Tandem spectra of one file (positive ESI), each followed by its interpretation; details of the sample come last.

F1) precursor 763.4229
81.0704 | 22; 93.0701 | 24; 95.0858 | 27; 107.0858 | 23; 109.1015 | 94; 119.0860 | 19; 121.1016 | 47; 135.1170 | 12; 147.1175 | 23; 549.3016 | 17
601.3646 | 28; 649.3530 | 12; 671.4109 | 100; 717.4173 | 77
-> Neutral losses: CH2O2 to 717.4173. Low-mass fragments fit 147.1175 C11H15+, 135.1170 C10H15+, 121.1016 C9H13+, 119.0860 C9H11+, 109.1015 C8H13+, 107.0858 C8H11+, 95.0858 C7H11+, 93.0701 C7H9+, 81.0704 C6H9+. No confident formula. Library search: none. Retention 14.2 min.

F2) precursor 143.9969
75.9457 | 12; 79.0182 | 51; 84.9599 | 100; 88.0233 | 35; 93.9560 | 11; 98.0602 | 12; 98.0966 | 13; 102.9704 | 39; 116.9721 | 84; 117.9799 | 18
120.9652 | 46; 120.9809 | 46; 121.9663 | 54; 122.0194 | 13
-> Reads as inorganic or metal-containing ion. Confidence 0.80. Retention 15.5 min.

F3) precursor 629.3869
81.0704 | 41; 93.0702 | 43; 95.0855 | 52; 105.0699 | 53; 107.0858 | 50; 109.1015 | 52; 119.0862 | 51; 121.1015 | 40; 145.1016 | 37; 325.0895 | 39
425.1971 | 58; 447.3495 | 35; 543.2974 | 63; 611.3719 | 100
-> Best ion formula, uncertain: C40H53O6+. Confidence 0.53. Retention 14.2 min.
Peaks:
81.0704 = C6H9+
93.0702 = C7H9+
95.0855 = C7H11+
105.0699 = C8H9+
107.0858 = C8H11+
109.1015 = C8H13+
119.0862 = C9H11+
121.1015 = C9H13+
145.1016 = C11H13+
425.1971 = C25H29O6+
447.3495 = C28H47O4+ (C12H6O2 lost)
611.3719 = C40H51O5+ (H2O lost)

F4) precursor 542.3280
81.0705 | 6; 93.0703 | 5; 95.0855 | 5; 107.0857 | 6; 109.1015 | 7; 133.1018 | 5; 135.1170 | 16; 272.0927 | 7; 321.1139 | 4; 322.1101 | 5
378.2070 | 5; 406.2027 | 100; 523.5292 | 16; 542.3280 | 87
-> Low-mass fragments fit 135.1170 C10H15+, 109.1015 C8H13+, 107.0857 C8H11+, 81.0705 C6H9+. Candidate ion formulas, none certain: C32H45FNO5+ (83% of fragment height). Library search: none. Retention 14.4 min.

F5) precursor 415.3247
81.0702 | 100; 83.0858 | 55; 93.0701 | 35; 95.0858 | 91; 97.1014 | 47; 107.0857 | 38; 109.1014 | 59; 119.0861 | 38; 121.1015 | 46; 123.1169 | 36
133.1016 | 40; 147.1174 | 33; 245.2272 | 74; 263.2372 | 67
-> Low-mass fragments fit 147.1174 C11H15+, 133.1016 C10H13+, 123.1169 C9H15+, 121.1015 C9H13+, 119.0861 C9H11+, 109.1014 C8H13+, 107.0857 C8H11+, 97.1014 C7H13+, 95.0858 C7H11+, 93.0701 C7H9+, 83.0858 C6H11+, 81.0702 C6H9+. Candidate ion formulas, none certain: C24H47O3S+ (93% of fragment height). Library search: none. Retention 14.4 min.

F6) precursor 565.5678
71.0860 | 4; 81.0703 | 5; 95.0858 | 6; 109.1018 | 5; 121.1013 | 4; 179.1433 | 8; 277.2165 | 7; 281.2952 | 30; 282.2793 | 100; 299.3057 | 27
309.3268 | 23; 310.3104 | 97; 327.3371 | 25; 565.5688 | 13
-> [M+H]+ of C36H72N2O2; probably N-[2-(hexadecanoylamino)ethyl]octadecanamide, CCCCCCCCCCCCCCCCCC(=O)NCCNC(=O)CCCCCCCCCCCCCCC or a near isomer. Confidence 0.72. Retention 14.2 min.
Peaks:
71.0860 = C5H11+
81.0703 = C6H9+
95.0858 = C7H11+
109.1018 = C8H13+
179.1433 = C12H19O+
277.2165 = C18H29O2+
281.2952 = C18H37N2+
282.2793 = C18H36NO+
299.3057 = C18H39N2O+
309.3268 = C20H41N2+
310.3104 = C20H40NO+
327.3371 = C20H43N2O+
565.5688 = C36H73N2O2+ (precursor)
Chance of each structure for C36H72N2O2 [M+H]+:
N-[2-(hexadecanoylamino)ethyl]octadecanamide, CCCCCCCCCCCCCCCCCC(=O)NCCNC(=O)CCCCCCCCCCCCCCC 0.72
not listed 0.28

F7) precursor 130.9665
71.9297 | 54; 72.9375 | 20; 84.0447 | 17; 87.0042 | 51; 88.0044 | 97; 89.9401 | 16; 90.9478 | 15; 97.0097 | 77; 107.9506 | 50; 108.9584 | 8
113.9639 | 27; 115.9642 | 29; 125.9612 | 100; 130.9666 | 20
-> Probably not a sample metabolite as such: iron adduct ion, FeC2H5NO2+. Confidence 0.97. Retention 15.6 min.

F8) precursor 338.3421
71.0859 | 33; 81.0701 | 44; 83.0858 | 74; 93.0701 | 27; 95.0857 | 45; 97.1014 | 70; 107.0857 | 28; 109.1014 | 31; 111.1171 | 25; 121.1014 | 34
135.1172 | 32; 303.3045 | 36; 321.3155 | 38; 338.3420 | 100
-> Likely formula C22H43NO ([M+H]+, ion C22H44NO+). Confidence 0.97. Retention 14.2 min.
Peaks:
71.0859 = C5H11+
81.0701 = C6H9+
83.0858 = C6H11+
93.0701 = C7H9+
95.0857 = C7H11+
97.1014 = C7H13+
107.0857 = C8H11+
109.1014 = C8H13+
111.1171 = C8H15+
121.1014 = C9H13+
135.1172 = C10H15+
303.3045 = C22H39+ (H2O + NH3 lost)
321.3155 = C22H41O+ (NH3 lost)
338.3420 = C22H44NO+ (precursor)

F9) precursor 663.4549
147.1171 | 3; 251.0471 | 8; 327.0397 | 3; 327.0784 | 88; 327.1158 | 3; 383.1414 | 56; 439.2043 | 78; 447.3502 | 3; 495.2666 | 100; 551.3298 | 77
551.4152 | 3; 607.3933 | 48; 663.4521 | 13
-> Neutral losses: C4H8 to 607.3933. Candidate ion formulas, none certain: C42H64O4P+ (91% of fragment height). Top candidate: [M+H]+ of C42H63O4P. If C42H64O4P+: main product ions: 607.3933 C38H56O4P+, 551.3298 C34H48O4P+, 495.2666 C30H40O4P+, 439.2043 C26H32O4P+, 383.1414 C22H24O4P+, 327.0784 C18H16O4P+, 251.0471 C12H12O4P+. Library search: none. Retention 14.6 min.

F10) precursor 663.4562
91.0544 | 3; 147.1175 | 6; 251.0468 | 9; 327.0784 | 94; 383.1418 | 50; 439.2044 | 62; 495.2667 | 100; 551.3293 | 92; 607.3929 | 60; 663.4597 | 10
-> Neutral losses: C4H8 to 607.3929. Low-mass fragments fit 147.1175 C11H15+. Candidate ion formulas, none certain: C42H64O4P+ (98% of fragment height). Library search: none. Retention 14.4 min.

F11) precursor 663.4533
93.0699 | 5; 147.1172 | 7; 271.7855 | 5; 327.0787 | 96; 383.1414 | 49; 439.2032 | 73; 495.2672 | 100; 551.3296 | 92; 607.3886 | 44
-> Low-mass fragments fit 147.1172 C11H15+, 93.0699 C7H9+. Candidate ion formulas, none certain: C44H59N2O3+ (96% of fragment height). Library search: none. Retention 14.7 min.

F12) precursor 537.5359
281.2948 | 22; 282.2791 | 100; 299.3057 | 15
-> [M+H]+ of C34H68N2O2; probably N-[2-(hexadecanoylamino)ethyl]hexadecanamide, CCCCCCCCCCCCCCCC(=O)NCCNC(=O)CCCCCCCCCCCCCCC or a near isomer. Confidence 0.73. Retention 14.9 min.
Peaks:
281.2948 = C18H37N2+
282.2791 = C18H36NO+
299.3057 = C18H39N2O+
Chance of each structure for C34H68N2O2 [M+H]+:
N-[2-(hexadecanoylamino)ethyl]hexadecanamide, CCCCCCCCCCCCCCCC(=O)NCCNC(=O)CCCCCCCCCCCCCCC 0.73
2-hexyl-N-[2-(2-hexyldecanoylamino)ethyl]decanamide, CCCCCCCCC(CCCCCC)C(=O)NCCNC(=O)C(CCCCCC)CCCCCCCC 0.04
not listed 0.23

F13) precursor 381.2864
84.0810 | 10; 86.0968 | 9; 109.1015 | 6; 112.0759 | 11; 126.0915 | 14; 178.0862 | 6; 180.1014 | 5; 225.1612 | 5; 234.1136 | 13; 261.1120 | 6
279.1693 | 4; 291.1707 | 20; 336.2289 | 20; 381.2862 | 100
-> Best ion formula, uncertain: C20H37N4O3+. This scan alone may not settle the call. Confidence 0.72. Retention 14.3 min.
Peaks:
84.0810 = C5H10N+
86.0968 = C5H12N+
109.1015 = C8H13+
112.0759 = C6H10NO+
126.0915 = C7H12NO+
178.0862 = C10H12NO2+
180.1014 = C10H14NO2+
225.1612 = C12H21N2O2+ (C8H16N2O lost)
279.1693 = C15H23N2O3+ (C5H14N2 lost)
336.2289 = C18H30N3O3+ (C2H7N lost)
381.2862 = C20H37N4O3+ (precursor)
Chance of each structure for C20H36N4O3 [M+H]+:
CCCCN1C(=O)C(CC(=O)NCCCN(C)C)CC(C(=O)N(C)C)=C1C 0.37
not listed 0.63

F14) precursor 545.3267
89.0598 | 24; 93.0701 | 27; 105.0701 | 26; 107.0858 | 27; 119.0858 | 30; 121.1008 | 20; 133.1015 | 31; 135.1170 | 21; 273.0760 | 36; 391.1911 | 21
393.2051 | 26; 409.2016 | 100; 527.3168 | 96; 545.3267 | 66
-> Best ion formula, uncertain: C35H45O5+. Confidence 0.54. Retention 14.1 min.
Peaks:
93.0701 = C7H9+
105.0701 = C8H9+
107.0858 = C8H11+
119.0858 = C9H11+
121.1008 = C9H13+
133.1015 = C10H13+
135.1170 = C10H15+
273.0760 = C15H13O5+
391.1911 = C25H27O4+ (C10H18O lost)
393.2051 = C25H29O4+ (C10H16O lost)
409.2016 = C25H29O5+ (C10H16 lost)
527.3168 = C35H43O4+ (H2O lost)
545.3267 = C35H45O5+ (precursor)

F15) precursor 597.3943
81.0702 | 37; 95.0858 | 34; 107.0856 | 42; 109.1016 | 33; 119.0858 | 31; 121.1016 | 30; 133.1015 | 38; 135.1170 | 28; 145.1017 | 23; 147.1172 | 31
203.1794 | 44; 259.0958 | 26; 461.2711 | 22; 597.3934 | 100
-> Best ion formula, uncertain: C40H53O4+. Confidence 0.78. Retention 14.4 min.
Peaks:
81.0702 = C6H9+
95.0858 = C7H11+
107.0856 = C8H11+
109.1016 = C8H13+
119.0858 = C9H11+
121.1016 = C9H13+
133.1015 = C10H13+
135.1170 = C10H15+
145.1017 = C11H13+
147.1172 = C11H15+
203.1794 = C15H23+
259.0958 = C15H15O4+
461.2711 = C30H37O4+ (C10H16 lost)
597.3934 = C40H53O4+ (precursor)

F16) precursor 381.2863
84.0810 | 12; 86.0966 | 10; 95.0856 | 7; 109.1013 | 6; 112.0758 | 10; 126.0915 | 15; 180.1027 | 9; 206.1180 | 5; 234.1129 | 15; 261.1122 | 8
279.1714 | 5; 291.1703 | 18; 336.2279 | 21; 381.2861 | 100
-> Neutral losses: C2H7N to 336.2279. Low-mass fragments fit 109.1013 C8H13+, 95.0856 C7H11+, 86.0966 C5H12N+, 84.0810 C5H10N+. Candidate ion formulas, none certain: C20H37N4O3+ (80% of fragment height). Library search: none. Retention 14.1 min.

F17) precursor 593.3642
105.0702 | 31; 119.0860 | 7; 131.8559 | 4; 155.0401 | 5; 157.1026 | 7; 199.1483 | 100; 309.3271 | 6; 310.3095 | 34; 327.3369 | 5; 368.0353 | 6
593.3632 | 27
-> Low-mass fragments fit 119.0860 C9H11+, 105.0702 C8H9+. No confident formula. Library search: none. Retention 14.8 min.

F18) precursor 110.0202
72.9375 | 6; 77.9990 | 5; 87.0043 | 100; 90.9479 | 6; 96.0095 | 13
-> Probably not a sample metabolite as such: magnesium adduct ion, MgC2H4N3O+. Confidence 0.92. Retention 14.2 min.

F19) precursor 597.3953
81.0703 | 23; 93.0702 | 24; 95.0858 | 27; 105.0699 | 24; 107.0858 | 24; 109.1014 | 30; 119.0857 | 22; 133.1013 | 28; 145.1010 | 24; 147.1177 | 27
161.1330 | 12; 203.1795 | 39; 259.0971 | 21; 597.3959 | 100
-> Best ion formula, uncertain: C40H53O4+. Confidence 0.78. Retention 14.4 min.
Peaks:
81.0703 = C6H9+
93.0702 = C7H9+
95.0858 = C7H11+
105.0699 = C8H9+
107.0858 = C8H11+
109.1014 = C8H13+
119.0857 = C9H11+
133.1013 = C10H13+
145.1010 = C11H13+
147.1177 = C11H15+
161.1330 = C12H17+
203.1795 = C15H23+
259.0971 = C15H15O4+
597.3959 = C40H53O4+ (precursor)

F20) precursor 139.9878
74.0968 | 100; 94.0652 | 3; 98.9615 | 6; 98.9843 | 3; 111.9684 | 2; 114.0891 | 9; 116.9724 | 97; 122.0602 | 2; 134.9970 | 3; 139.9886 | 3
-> Reads as inorganic or metal-containing ion. This scan alone may not settle the call. Confidence 0.78. Retention 15.6 min.

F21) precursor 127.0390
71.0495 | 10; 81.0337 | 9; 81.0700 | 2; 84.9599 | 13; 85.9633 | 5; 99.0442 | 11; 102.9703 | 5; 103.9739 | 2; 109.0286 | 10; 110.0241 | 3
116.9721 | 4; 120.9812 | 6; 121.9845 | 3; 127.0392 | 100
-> Ion formula C6H7O3+; adduct and structure open. Retention 15.6 min.

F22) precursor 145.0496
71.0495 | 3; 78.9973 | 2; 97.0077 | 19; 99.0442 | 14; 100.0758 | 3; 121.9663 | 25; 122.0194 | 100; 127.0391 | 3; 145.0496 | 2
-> Ion formula C6H9O4+; adduct and structure open. Some main peaks are unassigned, so the spectrum may be mixed. Retention 15.6 min.

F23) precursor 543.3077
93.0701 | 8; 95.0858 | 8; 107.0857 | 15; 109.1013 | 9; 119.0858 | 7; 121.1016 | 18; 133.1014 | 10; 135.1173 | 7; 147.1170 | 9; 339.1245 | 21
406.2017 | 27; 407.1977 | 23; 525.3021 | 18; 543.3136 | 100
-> Low-mass fragments fit 147.1170 C11H15+, 135.1173 C10H15+, 133.1014 C10H13+, 121.1016 C9H13+, 119.0858 C9H11+, 109.1013 C8H13+, 107.0857 C8H11+, 95.0858 C7H11+, 93.0701 C7H9+. No confident formula. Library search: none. Retention 14.4 min.

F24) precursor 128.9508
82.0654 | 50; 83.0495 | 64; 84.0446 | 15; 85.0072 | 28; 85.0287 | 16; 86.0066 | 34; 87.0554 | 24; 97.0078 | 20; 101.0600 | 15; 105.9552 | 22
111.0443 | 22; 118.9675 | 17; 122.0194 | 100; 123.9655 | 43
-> No confident formula. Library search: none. Retention 15.6 min.

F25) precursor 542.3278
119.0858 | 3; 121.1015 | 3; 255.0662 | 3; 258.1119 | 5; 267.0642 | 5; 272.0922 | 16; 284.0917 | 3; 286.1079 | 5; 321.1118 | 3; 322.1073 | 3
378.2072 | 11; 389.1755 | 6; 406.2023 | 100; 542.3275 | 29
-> Candidate ion formulas, none certain: C35H44NO4+ (100% of fragment height). If C35H44NO4+: fragments: 406.2023 C25H28NO4+, 389.1755 C25H25O4+, 378.2072 C24H28NO3+, 286.1079 C16H16NO4+, 272.0922 C15H14NO4+, 267.0642 C16H11O4+, 258.1119 C15H16NO3+. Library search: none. Retention 14.6 min.

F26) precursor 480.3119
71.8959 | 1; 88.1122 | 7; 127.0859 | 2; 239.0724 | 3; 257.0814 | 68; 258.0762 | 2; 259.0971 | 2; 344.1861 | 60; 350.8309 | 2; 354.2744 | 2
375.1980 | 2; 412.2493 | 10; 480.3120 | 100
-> Neutral losses: C5H8 to 412.2493. Low-mass fragments fit 88.1122 C5H14N+. No confident formula. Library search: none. Retention 14.6 min.

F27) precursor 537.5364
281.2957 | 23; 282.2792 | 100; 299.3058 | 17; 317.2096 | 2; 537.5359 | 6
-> [M+H]+ of C34H68N2O2; probably N-[2-(hexadecanoylamino)ethyl]hexadecanamide, CCCCCCCCCCCCCCCC(=O)NCCNC(=O)CCCCCCCCCCCCCCC or a near isomer. Class: Fatty Acyls. Confidence 0.73. Retention 15.1 min.
Peaks:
281.2957 = C18H37N2+
282.2792 = C18H36NO+
299.3058 = C18H39N2O+
537.5359 = C34H69N2O2+ (precursor)
Chance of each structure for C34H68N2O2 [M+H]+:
N-[2-(hexadecanoylamino)ethyl]hexadecanamide, CCCCCCCCCCCCCCCC(=O)NCCNC(=O)CCCCCCCCCCCCCCC 0.73
2-hexyl-N-[2-(2-hexyldecanoylamino)ethyl]decanamide, CCCCCCCCC(CCCCCC)C(=O)NCCNC(=O)C(CCCCCC)CCCCCCCC 0.04
not listed 0.23

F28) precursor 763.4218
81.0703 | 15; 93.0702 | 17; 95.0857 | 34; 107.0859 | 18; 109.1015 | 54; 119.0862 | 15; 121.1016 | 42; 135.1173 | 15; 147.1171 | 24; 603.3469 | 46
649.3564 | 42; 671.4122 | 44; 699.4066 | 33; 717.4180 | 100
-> Neutral losses: CH2O2 to 717.4180, CH2O2 + H2O to 699.4066. Low-mass fragments fit 147.1171 C11H15+, 135.1173 C10H15+, 121.1016 C9H13+, 119.0862 C9H11+, 109.1015 C8H13+, 107.0859 C8H11+, 95.0857 C7H11+, 93.0702 C7H9+, 81.0703 C6H9+. No confident formula. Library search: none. Retention 14.3 min.

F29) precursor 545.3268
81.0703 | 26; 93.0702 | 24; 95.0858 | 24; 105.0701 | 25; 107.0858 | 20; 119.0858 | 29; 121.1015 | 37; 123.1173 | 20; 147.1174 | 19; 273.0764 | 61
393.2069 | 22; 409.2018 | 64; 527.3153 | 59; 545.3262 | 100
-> Best ion formula, uncertain: C35H45O5+. Confidence 0.54. Retention 14.3 min.
Peaks:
81.0703 = C6H9+
93.0702 = C7H9+
95.0858 = C7H11+
105.0701 = C8H9+
107.0858 = C8H11+
119.0858 = C9H11+
121.1015 = C9H13+
123.1173 = C9H15+
147.1174 = C11H15+
273.0764 = C15H13O5+
393.2069 = C25H29O4+ (C10H16O lost)
409.2018 = C25H29O5+ (C10H16 lost)
527.3153 = C35H43O4+ (H2O lost)
545.3262 = C35H45O5+ (precursor)

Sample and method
Organism listed for the study: Solanum lycopersicum
Mass spectrometer: Q Exactive
Preparation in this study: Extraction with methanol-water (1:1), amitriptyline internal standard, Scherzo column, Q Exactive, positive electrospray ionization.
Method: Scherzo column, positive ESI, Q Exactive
Extract: methanol-water (1:1)
Material: soil
Data set: Tomato Endophyte Positive Mode
Keywords: Tomato, Endophyte
